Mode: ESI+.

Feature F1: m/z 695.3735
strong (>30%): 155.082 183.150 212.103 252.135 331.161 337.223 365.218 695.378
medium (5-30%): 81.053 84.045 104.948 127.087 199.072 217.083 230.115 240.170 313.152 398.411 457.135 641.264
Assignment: Fragments with one fitting formula: 155.082 C7H11N2O2+, 127.087 C6H11N2O+, 84.045 C4H6NO+. It comes off at 2.1 min.

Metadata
Listed for the study as a whole: Pseudomonas, Bacillus
MS platform: Q Exactive
Study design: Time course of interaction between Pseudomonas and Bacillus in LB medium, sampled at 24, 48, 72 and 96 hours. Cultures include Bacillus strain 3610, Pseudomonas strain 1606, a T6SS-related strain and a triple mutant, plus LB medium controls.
Sample: medium: LB; time: 96 hours
Project: Pseud Bac timecourse
Repository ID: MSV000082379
